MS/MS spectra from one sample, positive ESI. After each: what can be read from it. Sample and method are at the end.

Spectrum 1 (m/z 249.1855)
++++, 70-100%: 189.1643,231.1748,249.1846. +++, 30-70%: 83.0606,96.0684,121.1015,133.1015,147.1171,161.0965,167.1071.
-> C16H25O2+; most likely C16H24O2 as [M+H]+. No structure assigned. Confidence 0.87. Elutes at 920 s.
Peak assignments: 121.1015: C9H13+; 133.1015: C10H13+; 147.1171: C11H15+; 161.0965: C11H13O+ loss of C5H12O; 167.1071: C10H15O2+ loss of C6H10; 189.1643: C14H21+ loss of C2H4O2; 231.1748: C16H23O+ loss of H2O; 249.1846: C16H25O2+ precursor

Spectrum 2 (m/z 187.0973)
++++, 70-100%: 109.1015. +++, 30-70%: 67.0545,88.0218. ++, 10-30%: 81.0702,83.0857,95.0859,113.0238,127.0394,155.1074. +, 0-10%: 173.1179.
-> C9H15O4+; most likely C9H14O4 as [M+H]+. No structure assigned. Confidence 0.88. Elutes at 926 s.
Peak assignments: 67.0545: C5H7+; 81.0702: C6H9+; 83.0857: C6H11+; 95.0859: C7H11+ loss of C2H4O4; 109.1015: C8H13+ loss of CH2O4; 113.0238: C5H5O3+ loss of C4H10O; 127.0394: C6H7O3+ loss of C3H8O

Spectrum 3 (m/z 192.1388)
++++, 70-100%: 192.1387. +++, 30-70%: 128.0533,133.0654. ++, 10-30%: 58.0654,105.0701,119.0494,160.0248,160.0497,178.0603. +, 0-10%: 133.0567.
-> The ion is C12H18NO+. Elutes at 928 s.

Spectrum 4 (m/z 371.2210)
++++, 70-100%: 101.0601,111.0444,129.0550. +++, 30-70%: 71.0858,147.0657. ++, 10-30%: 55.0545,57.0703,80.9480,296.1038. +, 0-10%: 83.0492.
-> Tentative formulas, best first: C16H36O7P+ 0.17. Small ions: 147.0657 C6H11O4+, 129.0550 C6H9O3+, 111.0444 C6H7O2+, 101.0601 C5H9O2+, 83.0492 C5H7O+, 71.0858 C5H11+, 57.0703 C4H9+, 55.0545 C4H7+. Elutes at 931 s.

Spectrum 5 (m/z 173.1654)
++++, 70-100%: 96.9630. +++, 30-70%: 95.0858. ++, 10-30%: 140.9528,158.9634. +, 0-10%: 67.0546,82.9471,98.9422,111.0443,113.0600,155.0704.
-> C9H21N2O+; most likely C9H20N2O as [M+H]+. No structure assigned. Elutes at 932 s.

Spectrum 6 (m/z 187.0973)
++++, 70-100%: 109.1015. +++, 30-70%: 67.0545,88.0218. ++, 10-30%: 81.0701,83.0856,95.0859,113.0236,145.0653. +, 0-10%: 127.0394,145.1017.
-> C9H15O4+; most likely C9H14O4 as [M+H]+. No structure assigned. Confidence 0.88. Elutes at 933 s.
Peak assignments: 67.0545: C5H7+; 81.0701: C6H9+; 83.0856: C6H11+; 95.0859: C7H11+ loss of C2H4O4; 109.1015: C8H13+ loss of CH2O4; 113.0236: C5H5O3+ loss of C4H10O; 127.0394: C6H7O3+ loss of C3H8O

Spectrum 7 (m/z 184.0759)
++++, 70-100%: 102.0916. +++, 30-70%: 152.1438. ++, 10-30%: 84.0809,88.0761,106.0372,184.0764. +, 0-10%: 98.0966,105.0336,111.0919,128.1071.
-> Small ions: 111.0919 C6H11N2+, 105.0336 C7H5O+, 88.0761 C4H10NO+. Elutes at 935 s.

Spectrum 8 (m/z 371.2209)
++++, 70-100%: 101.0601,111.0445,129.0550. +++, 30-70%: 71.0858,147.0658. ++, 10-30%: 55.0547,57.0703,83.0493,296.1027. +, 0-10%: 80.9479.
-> Tentative formulas, best first: C16H36O7P+ 0.25. Small ions: 147.0658 C6H11O4+, 129.0550 C6H9O3+, 111.0445 C6H7O2+, 101.0601 C5H9O2+, 83.0493 C5H7O+, 71.0858 C5H11+, 57.0703 C4H9+, 55.0547 C4H7+. Elutes at 937 s.

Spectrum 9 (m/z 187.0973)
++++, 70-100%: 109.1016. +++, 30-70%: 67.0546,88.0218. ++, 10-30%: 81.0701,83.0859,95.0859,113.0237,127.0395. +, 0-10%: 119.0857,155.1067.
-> C9H15O4+; most likely C9H14O4 as [M+H]+. No structure assigned. Confidence 0.88. Elutes at 938 s.
Peak assignments: 67.0546: C5H7+; 81.0701: C6H9+; 83.0859: C6H11+; 95.0859: C7H11+ loss of C2H4O4; 109.1016: C8H13+ loss of CH2O4; 113.0237: C5H5O3+ loss of C4H10O; 127.0395: C6H7O3+ loss of C3H8O

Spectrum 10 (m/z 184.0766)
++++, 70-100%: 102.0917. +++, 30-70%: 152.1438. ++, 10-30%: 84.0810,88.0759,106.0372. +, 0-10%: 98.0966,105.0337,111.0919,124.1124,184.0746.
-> Small ions: 111.0919 C6H11N2+, 88.0759 C4H10NO+. Elutes at 938 s.

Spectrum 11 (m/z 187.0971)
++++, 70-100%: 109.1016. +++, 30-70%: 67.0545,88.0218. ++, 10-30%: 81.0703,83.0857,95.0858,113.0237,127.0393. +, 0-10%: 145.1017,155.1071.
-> C9H15O4+; most likely C9H14O4 as [M+H]+. No structure assigned. Confidence 0.88. Elutes at 941 s.
Peak assignments: 67.0545: C5H7+; 81.0703: C6H9+; 83.0857: C6H11+; 95.0858: C7H11+ loss of C2H4O4; 109.1016: C8H13+ loss of CH2O4; 113.0237: C5H5O3+ loss of C4H10O; 127.0393: C6H7O3+ loss of C3H8O

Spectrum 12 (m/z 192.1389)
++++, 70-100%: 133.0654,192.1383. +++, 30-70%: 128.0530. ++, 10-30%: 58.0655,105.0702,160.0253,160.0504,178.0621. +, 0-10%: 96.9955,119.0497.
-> The ion is C12H18NO+. Elutes at 942 s.

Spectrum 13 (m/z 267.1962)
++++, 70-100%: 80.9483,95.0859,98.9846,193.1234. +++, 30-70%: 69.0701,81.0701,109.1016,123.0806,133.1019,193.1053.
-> Ion formula probably C16H27O3+. Confidence 0.85. Elutes at 943 s.
Peak assignments: 69.0701: C5H9+; 81.0701: C6H9+; 95.0859: C7H11+; 109.1016: C8H13+; 123.0806: C8H11O+; 133.1019: C10H13+; 193.1234: C12H17O2+ loss of C4H10O
Ranked candidates for C16H26O3 [M+H]+: [(5Z)-3,6,10-trimethyl-2-oxoundeca-5,9-dien-3-yl] acetate, CC(=O)OC(C)(CC=C(C)CCC=C(C)C)C(C)=O: 0.13; CC(C)C1CCC2(C)CC(C=O)C(=O)C(C)(C)C2O1: 0.07; COC1CCC(C)=CCC(C)(C)C=CC(=O)C1CO: 0.03; something else: 0.77

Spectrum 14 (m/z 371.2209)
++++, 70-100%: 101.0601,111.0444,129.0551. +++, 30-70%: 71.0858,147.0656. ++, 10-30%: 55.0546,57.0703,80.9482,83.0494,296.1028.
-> Tentative formulas, best first: C16H36O7P+ 0.17. Small ions: 147.0656 C6H11O4+, 129.0551 C6H9O3+, 111.0444 C6H7O2+, 101.0601 C5H9O2+, 83.0494 C5H7O+, 71.0858 C5H11+, 57.0703 C4H9+, 55.0546 C4H7+. Elutes at 943 s.

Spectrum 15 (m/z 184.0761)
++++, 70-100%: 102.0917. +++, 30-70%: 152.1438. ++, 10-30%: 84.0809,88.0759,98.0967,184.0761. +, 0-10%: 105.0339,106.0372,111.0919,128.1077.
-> Small ions: 111.0919 C6H11N2+, 88.0759 C4H10NO+. Elutes at 944 s.

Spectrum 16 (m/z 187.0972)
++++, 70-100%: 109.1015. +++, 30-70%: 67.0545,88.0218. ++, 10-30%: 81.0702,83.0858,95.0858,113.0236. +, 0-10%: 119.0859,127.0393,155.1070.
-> C9H15O4+; most likely C9H14O4 as [M+H]+. No structure assigned. Confidence 0.88. Elutes at 946 s.
Peak assignments: 67.0545: C5H7+; 81.0702: C6H9+; 83.0858: C6H11+; 95.0858: C7H11+ loss of C2H4O4; 109.1015: C8H13+ loss of CH2O4; 113.0236: C5H5O3+ loss of C4H10O; 127.0393: C6H7O3+ loss of C3H8O

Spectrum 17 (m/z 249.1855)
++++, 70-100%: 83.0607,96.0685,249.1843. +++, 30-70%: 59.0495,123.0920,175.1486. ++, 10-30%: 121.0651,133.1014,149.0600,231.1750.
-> The ion is C16H25O2+. This scan alone may not settle the call. Confidence 0.98. Elutes at 947 s.
Peak assignments: 59.0495: C3H7O+; 121.0651: C8H9O+; 133.1014: C10H13+; 149.0600: C9H9O2+; 175.1486: C13H19+ loss of C3H6O2; 231.1750: C16H23O+ loss of H2O; 249.1843: C16H25O2+ precursor

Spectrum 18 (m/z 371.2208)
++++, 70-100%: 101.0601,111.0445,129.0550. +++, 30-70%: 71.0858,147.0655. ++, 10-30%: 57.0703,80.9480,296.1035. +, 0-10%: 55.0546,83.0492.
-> Tentative formulas, best first: C16H36O7P+ 0.27. Small ions: 147.0655 C6H11O4+, 129.0550 C6H9O3+, 111.0445 C6H7O2+, 101.0601 C5H9O2+, 83.0492 C5H7O+, 71.0858 C5H11+, 57.0703 C4H9+, 55.0546 C4H7+. Elutes at 947 s.

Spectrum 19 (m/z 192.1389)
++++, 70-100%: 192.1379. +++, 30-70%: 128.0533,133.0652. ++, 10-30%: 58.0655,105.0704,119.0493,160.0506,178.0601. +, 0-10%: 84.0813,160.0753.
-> The ion is C12H18NO+. Elutes at 949 s.

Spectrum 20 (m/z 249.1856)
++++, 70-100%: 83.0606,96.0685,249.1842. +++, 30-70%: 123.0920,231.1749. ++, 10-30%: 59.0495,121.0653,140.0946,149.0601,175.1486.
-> The ion is C16H25O2+. This scan alone may not settle the call. Elutes at 950 s.

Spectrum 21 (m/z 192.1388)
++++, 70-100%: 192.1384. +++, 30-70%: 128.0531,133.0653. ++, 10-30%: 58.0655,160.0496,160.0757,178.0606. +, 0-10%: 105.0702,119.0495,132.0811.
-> The ion is C12H18NO+. Elutes at 952 s.

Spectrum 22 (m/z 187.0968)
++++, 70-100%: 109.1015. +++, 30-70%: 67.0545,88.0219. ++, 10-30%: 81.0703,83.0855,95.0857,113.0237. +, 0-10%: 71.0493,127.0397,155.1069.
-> C9H15O4+; most likely C9H14O4 as [M+H]+. No structure assigned. Confidence 0.88. Elutes at 952 s.
Peak assignments: 67.0545: C5H7+; 71.0493: C4H7O+; 81.0703: C6H9+; 83.0855: C6H11+; 95.0857: C7H11+ loss of C2H4O4; 109.1015: C8H13+ loss of CH2O4; 113.0237: C5H5O3+ loss of C4H10O; 127.0397: C6H7O3+ loss of C3H8O

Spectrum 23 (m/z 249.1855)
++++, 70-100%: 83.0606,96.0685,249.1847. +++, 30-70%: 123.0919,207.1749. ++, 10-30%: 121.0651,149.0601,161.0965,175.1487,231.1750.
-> The ion is C16H25O2+. This scan alone may not settle the call. Elutes at 953 s.

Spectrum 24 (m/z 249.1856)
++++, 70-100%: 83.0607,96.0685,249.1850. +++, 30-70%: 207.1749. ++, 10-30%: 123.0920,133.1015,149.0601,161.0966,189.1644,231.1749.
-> C16H25O2+; most likely C16H24O2 as [M+H]+. No structure assigned. This scan alone may not settle the call. Confidence 0.79. Elutes at 956 s.
Peak assignments: 133.1015: C10H13+; 149.0601: C9H9O2+; 161.0966: C11H13O+ loss of C5H12O; 189.1644: C14H21+ loss of C2H4O2; 207.1749: C14H23O+ loss of C2H2O; 231.1749: C16H23O+ loss of H2O; 249.1850: C16H25O2+ precursor

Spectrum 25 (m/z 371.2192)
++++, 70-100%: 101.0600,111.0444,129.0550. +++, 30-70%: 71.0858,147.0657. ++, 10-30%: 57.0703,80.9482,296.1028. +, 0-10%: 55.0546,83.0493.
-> Tentative formulas, best first: C18H31N2O6+ 0.40; C16H36O7P+ 0.10. Small ions: 147.0657 C6H11O4+, 129.0550 C6H9O3+, 111.0444 C6H7O2+, 101.0600 C5H9O2+, 83.0493 C5H7O+, 71.0858 C5H11+, 57.0703 C4H9+, 55.0546 C4H7+. Elutes at 957 s.

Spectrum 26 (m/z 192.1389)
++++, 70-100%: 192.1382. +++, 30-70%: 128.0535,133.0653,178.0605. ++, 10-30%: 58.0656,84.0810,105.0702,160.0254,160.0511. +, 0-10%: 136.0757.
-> The ion is C12H18NO+. Elutes at 959 s.

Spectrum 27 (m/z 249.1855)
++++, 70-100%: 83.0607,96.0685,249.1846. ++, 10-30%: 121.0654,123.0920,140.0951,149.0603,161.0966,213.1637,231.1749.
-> The ion is C16H25O2+. This scan alone may not settle the call. Elutes at 959 s.

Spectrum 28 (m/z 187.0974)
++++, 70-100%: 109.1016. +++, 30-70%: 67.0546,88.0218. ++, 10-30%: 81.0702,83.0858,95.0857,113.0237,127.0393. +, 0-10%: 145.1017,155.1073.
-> C9H15O4+; most likely C9H14O4 as [M+H]+. No structure assigned. Confidence 0.88. Elutes at 960 s.
Peak assignments: 67.0546: C5H7+; 81.0702: C6H9+; 83.0858: C6H11+; 95.0857: C7H11+ loss of C2H4O4; 109.1016: C8H13+ loss of CH2O4; 113.0237: C5H5O3+ loss of C4H10O; 127.0393: C6H7O3+ loss of C3H8O

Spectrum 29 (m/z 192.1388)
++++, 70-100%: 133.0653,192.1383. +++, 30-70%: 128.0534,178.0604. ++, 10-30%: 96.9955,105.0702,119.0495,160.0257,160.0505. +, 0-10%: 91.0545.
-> The ion is C12H18NO+. Elutes at 962 s.

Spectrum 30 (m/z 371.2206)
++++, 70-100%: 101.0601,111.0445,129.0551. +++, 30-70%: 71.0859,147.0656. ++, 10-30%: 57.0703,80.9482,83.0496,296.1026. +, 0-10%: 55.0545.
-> Tentative formulas, best first: C16H36O7P+ 0.63; C21H32NaO4+ 0.12. The first would be C16H35O7P as [M+H]+. If C16H36O7P+: fragments: 147.0656 C6H11O4+, 129.0551 C6H9O3+, 111.0445 C6H7O2+, 101.0601 C5H9O2+, 83.0496 C5H7O+, 71.0859 C5H11+, 57.0703 C4H9+, 55.0545 C4H7+. Elutes at 962 s.

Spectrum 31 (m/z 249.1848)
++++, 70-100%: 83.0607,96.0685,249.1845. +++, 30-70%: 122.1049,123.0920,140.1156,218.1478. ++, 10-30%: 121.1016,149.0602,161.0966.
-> C16H25O2+; most likely C16H24O2 as [M+H]+. No structure assigned. Elutes at 963 s.

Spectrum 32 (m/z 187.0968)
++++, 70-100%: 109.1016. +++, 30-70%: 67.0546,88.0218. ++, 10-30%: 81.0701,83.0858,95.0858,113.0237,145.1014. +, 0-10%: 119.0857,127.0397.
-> C9H15O4+; most likely C9H14O4 as [M+H]+. No structure assigned. Confidence 0.88. Elutes at 964 s.
Peak assignments: 67.0546: C5H7+; 81.0701: C6H9+; 83.0858: C6H11+; 95.0858: C7H11+ loss of C2H4O4; 109.1016: C8H13+ loss of CH2O4; 113.0237: C5H5O3+ loss of C4H10O; 127.0397: C6H7O3+ loss of C3H8O

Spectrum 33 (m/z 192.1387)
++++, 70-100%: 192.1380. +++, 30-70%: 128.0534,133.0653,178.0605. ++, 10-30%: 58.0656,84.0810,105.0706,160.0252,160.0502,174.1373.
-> The ion is C12H18NO+. Elutes at 965 s.

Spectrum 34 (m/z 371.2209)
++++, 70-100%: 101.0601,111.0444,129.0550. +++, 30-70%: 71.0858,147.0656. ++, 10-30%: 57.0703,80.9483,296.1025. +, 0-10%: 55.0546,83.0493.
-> Tentative formulas, best first: C16H36O7P+ 0.23. Small ions: 147.0656 C6H11O4+, 129.0550 C6H9O3+, 111.0444 C6H7O2+, 101.0601 C5H9O2+, 83.0493 C5H7O+, 71.0858 C5H11+, 57.0703 C4H9+, 55.0546 C4H7+. Elutes at 965 s.

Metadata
Acquired on: Q Exactive
Preparation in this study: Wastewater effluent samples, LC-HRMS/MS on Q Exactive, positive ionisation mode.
Run details: method: positive mode LC-MS/MS Q Exactive; material: wastewater effluent
Study: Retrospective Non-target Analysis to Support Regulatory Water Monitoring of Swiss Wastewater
